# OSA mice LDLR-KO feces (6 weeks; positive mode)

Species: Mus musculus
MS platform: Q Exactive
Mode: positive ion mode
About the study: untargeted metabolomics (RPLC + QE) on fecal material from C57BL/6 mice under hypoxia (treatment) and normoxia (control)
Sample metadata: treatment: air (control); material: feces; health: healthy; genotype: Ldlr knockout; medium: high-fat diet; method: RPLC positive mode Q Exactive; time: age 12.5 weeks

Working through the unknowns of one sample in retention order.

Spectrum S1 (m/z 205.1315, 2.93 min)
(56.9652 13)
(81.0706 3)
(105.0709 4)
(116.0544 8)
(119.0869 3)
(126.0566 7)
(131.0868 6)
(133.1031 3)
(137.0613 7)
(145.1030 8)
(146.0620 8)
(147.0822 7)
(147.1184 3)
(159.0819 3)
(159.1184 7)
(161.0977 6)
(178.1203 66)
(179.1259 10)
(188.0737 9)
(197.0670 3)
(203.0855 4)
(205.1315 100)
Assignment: Precursor loses HCN to 178.1203. Best ion formula, uncertain: C10H18N2NaO+. This scan alone may not settle the call.

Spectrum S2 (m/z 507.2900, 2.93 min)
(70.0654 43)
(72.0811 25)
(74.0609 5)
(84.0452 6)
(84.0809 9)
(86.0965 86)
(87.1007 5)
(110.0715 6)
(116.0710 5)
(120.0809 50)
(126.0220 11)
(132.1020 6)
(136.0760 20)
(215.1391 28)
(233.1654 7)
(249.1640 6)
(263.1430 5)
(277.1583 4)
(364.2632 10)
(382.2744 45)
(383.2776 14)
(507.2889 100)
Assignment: Low-mass fragments fit 120.0809 C8H10N+, 86.0965 C5H12N+, 84.0809 C5H10N+, 72.0811 C4H10N+, 70.0654 C4H8N+. Commonly read as 120.0809 (phenylalanine immonium), 86.0965 (leucine or isoleucine immonium), 70.0654 (proline immonium), though other structures fit. Formula: undetermined. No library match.

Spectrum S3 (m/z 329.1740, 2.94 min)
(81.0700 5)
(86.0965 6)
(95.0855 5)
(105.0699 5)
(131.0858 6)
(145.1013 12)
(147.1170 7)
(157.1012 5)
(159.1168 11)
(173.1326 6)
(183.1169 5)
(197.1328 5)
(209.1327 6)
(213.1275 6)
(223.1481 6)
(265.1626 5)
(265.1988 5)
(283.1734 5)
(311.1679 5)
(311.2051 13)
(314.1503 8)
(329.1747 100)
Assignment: Precursor loses C5H8O4 to 197.1328, C6H10O4 to 183.1169. Low-mass fragments fit 159.1168 C12H15+, 147.1170 C11H15+, 145.1013 C11H13+, 131.0858 C10H11+, 86.0965 C5H12N+. Commonly read as 86.0965 (leucine or isoleucine immonium), though other structures fit. Formula: undetermined. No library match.

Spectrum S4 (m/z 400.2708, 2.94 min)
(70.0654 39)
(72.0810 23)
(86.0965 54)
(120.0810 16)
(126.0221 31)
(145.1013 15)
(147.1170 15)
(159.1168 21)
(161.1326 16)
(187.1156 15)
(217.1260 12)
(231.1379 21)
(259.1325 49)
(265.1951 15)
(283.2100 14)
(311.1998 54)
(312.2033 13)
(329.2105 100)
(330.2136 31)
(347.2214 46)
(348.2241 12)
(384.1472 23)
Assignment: Low-mass fragments fit 161.1326 C12H17+, 159.1168 C12H15+, 86.0965 C5H12N+, 72.0810 C4H10N+, 70.0654 C4H8N+. Commonly read as 86.0965 (leucine or isoleucine immonium), 70.0654 (proline immonium), though other structures fit. Formula: undetermined. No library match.

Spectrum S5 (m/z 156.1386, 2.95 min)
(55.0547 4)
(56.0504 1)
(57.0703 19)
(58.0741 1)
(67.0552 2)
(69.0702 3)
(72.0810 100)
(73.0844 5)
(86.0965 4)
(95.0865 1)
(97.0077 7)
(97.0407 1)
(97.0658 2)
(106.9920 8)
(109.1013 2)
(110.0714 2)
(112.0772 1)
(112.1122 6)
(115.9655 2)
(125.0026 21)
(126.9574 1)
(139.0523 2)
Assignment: Peaks explained: 72.0810 C4H10N+, 57.0703 C4H9+. Likely formula C9H17NO ([M+H]+, ion C9H18NO+). Confidence 0.79.

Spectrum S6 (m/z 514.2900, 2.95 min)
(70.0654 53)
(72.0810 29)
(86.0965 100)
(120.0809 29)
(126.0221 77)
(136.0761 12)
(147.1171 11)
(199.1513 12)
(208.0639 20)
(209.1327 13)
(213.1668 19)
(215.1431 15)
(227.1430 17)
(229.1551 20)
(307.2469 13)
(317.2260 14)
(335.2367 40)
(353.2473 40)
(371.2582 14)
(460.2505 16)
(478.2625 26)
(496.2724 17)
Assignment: Low-mass fragments fit 147.1171 C11H15+, 120.0809 C8H10N+, 86.0965 C5H12N+, 72.0810 C4H10N+, 70.0654 C4H8N+. Commonly read as 120.0809 (phenylalanine immonium), 86.0965 (leucine or isoleucine immonium), 70.0654 (proline immonium), though other structures fit. Formula: undetermined. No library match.

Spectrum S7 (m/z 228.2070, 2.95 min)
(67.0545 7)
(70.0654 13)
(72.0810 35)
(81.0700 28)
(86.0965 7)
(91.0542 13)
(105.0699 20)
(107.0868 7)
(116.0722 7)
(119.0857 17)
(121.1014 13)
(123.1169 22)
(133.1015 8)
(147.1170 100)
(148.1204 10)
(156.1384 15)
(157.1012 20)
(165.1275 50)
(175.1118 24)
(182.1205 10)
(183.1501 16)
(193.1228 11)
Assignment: Precursor loses C2H7N to 183.1501. Best ion formula, uncertain: C12H26N3O+. This spectrum alone may not be enough to confirm it.

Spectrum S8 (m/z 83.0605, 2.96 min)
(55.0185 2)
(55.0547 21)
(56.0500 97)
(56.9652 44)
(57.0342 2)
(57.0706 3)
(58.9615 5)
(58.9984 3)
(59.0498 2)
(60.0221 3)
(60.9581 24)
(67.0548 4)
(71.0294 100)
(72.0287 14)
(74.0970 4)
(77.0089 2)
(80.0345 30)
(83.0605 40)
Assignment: Precursor loses HCN to 56.0500. Composition C4H7N2+; not identified further. This scan alone may not settle the call. Some main peaks are unassigned, so the spectrum may be mixed.

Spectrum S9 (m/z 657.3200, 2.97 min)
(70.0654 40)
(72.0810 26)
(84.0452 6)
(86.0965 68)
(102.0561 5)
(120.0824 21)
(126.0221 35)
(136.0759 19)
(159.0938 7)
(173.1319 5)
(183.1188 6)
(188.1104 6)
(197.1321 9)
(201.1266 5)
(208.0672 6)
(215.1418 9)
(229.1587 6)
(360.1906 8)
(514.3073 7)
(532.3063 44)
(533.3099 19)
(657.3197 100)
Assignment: Low-mass fragments fit 102.0561 C4H8NO2+, 86.0965 C5H12N+, 84.0452 C4H6NO+, 72.0810 C4H10N+, 70.0654 C4H8N+. Commonly read as 86.0965 (leucine or isoleucine immonium), 70.0654 (proline immonium), though other structures fit. Formula: undetermined. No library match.

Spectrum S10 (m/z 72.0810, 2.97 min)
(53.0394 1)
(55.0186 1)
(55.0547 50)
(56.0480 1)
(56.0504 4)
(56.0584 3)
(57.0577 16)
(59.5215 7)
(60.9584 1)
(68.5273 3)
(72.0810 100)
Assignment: Precursor loses NH3 to 55.0547. Peaks explained: 56.0504 C3H6N+, 55.0547 C4H7+. Likely formula C4H9N ([M+H]+, ion C4H10N+). Confidence 0.91.
Structure candidates, most likely first: Pyrrolidine, C1CCNC1 as [M+H]+: 0.24 | 1-amino-2-methylpropan-2-ol, CC(C)(O)CN as [M+H-H2O]+: 0.05 | other: 0.71

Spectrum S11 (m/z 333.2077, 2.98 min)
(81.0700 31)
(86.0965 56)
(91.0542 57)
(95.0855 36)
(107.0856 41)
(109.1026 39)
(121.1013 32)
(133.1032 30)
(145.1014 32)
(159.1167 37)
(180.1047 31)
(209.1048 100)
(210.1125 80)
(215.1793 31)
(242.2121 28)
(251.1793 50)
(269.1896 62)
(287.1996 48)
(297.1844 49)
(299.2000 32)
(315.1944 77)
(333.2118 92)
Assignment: Low-mass fragments fit 159.1167 C12H15+, 107.0856 C8H11+, 95.0855 C7H11+, 91.0542 C7H7+, 86.0965 C5H12N+. Commonly read as 91.0542 (benzyl or tropylium), 86.0965 (leucine or isoleucine immonium), though other structures fit. Formula: undetermined. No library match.

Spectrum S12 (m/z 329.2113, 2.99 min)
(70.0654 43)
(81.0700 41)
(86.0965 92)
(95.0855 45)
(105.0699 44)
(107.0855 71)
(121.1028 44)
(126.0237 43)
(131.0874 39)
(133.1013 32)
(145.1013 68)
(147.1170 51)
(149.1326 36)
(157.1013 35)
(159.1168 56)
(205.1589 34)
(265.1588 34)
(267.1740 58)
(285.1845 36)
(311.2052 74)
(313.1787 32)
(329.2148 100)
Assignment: Low-mass fragments fit 159.1168 C12H15+, 147.1170 C11H15+, 145.1013 C11H13+, 107.0855 C8H11+, 86.0965 C5H12N+. Commonly read as 86.0965 (leucine or isoleucine immonium), though other structures fit. Formula: undetermined. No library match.

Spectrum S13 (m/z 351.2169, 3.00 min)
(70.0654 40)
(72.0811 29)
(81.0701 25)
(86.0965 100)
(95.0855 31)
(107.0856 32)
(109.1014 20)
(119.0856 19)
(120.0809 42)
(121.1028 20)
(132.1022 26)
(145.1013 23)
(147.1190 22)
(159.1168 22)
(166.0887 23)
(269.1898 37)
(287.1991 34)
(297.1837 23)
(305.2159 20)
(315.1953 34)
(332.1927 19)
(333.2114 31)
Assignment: Precursor loses 2 H2O to 315.1953, 3 H2O to 297.1837. Low-mass fragments fit 120.0809 C8H10N+, 107.0856 C8H11+, 95.0855 C7H11+, 86.0965 C5H12N+, 70.0654 C4H8N+. Commonly read as 120.0809 (phenylalanine immonium), 86.0965 (leucine or isoleucine immonium), 70.0654 (proline immonium), though other structures fit. Formula: undetermined. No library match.

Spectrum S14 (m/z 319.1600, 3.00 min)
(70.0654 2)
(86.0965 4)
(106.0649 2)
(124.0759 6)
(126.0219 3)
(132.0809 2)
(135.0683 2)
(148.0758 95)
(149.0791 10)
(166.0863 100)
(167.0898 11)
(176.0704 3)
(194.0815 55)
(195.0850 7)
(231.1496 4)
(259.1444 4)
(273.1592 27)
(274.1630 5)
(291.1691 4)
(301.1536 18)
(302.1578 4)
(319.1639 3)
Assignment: Best ion formula, uncertain: C12H23N4O6+. This spectrum alone may not be enough to confirm it. Confidence 0.64.
Structure candidates for C12H22N4O6 [M+H]+, most likely first: Imidazolone A, NC(CCCN=C1NC(=O)C(CC(O)C(O)CO)N1)C(=O)O: 0.17 | NC1=NC(CC(O)C(O)CO)C(=O)N1CCCC(N)C(=O)O: 0.05 | N=C1NC(=O)C(CC(O)C(O)CO)N1CCCC(N)C(=O)O: 0.04 | other: 0.74

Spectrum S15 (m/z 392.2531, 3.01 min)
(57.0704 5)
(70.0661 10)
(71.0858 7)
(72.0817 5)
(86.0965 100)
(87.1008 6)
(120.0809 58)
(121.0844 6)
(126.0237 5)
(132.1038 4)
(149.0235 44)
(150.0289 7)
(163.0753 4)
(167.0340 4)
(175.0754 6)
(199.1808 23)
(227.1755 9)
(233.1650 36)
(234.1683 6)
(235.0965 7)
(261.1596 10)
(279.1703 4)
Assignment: Assigned ions: 233.1650 C14H21N2O+, 149.0235 C8H5O3+, 120.0809 C8H10N+, 86.0965 C5H12N+. Tentatively Leu-Phe-Ile, CCC(C)C(NC(=O)C(Cc1ccccc1)NC(=O)C(N)CC(C)C)C(=O)O or a related isomer (C21H33N3O4, [M+H]+). Confidence 0.53.
Structure candidates for C21H33N3O4 [M+H]+, most likely first: Ile-Phe-Ile, CCC(C)C(N)C(=O)NC(Cc1ccccc1)C(=O)NC(C(=O)O)C(C)CC: 0.09 | Leu-Phe-Ile, CCC(C)C(NC(=O)C(Cc1ccccc1)NC(=O)C(N)CC(C)C)C(=O)O: 0.07 | Leu-Phe-Leu, CC(C)CC(N)C(=O)NC(Cc1ccccc1)C(=O)NC(CC(C)C)C(=O)O: 0.05 | Ile-Phe-Leu, CCC(C)C(N)C(=O)NC(Cc1ccccc1)C(=O)NC(CC(C)C)C(=O)O: 0.03 | other: 0.76

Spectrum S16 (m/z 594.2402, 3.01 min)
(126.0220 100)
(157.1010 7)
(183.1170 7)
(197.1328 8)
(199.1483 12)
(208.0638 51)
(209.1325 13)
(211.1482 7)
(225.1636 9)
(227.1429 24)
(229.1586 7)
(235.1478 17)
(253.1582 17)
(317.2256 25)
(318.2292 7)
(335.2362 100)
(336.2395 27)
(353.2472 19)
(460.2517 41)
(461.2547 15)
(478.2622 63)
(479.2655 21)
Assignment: Likely formula C26H43NO10S2 ([M+H]+, ion C26H44NO10S2+). Likely class: Steroids and steroid derivatives. Confidence 0.75.

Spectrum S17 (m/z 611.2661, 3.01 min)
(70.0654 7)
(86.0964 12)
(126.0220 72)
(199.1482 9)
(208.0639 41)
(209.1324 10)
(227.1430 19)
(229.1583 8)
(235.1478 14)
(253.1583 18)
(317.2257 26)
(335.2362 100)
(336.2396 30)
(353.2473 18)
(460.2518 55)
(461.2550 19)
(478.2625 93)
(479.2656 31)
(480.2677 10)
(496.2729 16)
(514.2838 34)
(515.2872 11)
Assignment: Likely formula C26H43NO10S2 ([M+NH4]+, ion C26H47N2O10S2+). Likely class: Steroids and steroid derivatives. Confidence 0.84.

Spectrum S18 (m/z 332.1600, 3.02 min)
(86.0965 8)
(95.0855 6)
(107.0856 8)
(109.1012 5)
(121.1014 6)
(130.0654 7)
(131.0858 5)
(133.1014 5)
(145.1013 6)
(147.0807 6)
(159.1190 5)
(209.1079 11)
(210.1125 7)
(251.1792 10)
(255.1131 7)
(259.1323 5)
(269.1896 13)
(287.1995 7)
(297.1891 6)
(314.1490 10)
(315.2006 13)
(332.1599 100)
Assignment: Precursor loses H2O to 314.1490. Likely formula C17H21N3O4 ([M+H]+, ion C17H22N3O4+). This scan alone may not settle the call. Confidence 0.77.
Structure candidates for C17H18N2O4 [M+NH4]+, most likely first: DMCM, CCc1c(C(=O)OC)ncc2[nH]c3cc(OC)c(OC)cc3c12: 0.15 | other: 0.85

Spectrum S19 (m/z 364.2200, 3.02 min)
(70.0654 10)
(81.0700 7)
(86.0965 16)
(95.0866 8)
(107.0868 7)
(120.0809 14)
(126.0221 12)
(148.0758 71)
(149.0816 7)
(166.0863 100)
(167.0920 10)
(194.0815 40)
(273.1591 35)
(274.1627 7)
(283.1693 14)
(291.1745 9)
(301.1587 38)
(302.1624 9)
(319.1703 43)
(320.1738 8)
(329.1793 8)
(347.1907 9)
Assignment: Low-mass fragments fit 120.0809 C8H10N+, 95.0866 C7H11+, 86.0965 C5H12N+, 81.0700 C6H9+, 70.0654 C4H8N+. Commonly read as 86.0965 (leucine or isoleucine immonium), though other structures fit. Formula: undetermined. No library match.

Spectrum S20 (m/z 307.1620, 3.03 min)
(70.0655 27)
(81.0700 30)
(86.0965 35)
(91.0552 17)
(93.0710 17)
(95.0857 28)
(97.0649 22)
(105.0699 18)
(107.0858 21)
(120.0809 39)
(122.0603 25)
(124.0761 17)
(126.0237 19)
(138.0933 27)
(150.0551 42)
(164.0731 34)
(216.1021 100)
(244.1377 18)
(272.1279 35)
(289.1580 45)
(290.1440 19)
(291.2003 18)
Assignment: Low-mass fragments fit 120.0809 C8H10N+, 95.0857 C7H11+, 86.0965 C5H12N+, 81.0700 C6H9+, 70.0655 C4H8N+. Commonly read as 120.0809 (phenylalanine immonium), 86.0965 (leucine or isoleucine immonium), 70.0655 (proline immonium), though other structures fit. Formula: undetermined. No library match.

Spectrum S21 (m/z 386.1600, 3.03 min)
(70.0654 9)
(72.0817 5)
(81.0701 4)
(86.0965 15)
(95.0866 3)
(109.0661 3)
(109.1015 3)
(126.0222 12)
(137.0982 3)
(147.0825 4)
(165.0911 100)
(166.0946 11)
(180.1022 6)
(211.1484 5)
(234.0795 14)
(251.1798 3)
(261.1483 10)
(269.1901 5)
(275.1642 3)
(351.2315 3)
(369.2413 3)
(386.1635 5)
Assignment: Tentatively alpha-CEHC taurine, Cc1c(C)c2c(c(C)c1O)CCC(C)(CCC(=O)NCCS(=O)(=O)O)O2 (C18H27NO6S, [M+H]+). Confidence 0.65.
Structure candidates for C18H27NO6S [M+H]+, most likely first: alpha-CEHC taurine, Cc1c(C)c2c(c(C)c1O)CCC(C)(CCC(=O)NCCS(=O)(=O)O)O2: 0.65 | other: 0.35

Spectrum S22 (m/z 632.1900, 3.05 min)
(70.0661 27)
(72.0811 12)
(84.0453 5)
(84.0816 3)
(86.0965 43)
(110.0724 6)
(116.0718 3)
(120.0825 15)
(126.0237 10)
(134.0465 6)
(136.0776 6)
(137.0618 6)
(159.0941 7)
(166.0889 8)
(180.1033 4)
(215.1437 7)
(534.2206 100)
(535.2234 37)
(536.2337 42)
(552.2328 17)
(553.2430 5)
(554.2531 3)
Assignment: Precursor loses SO3 to 552.2328. Low-mass fragments fit 86.0965 C5H12N+, 84.0453 C4H6NO+, 72.0811 C4H10N+, 70.0661 C4H8N+. Commonly read as 86.0965 (leucine or isoleucine immonium), 70.0661 (proline immonium), though other structures fit. Formula: undetermined. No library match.
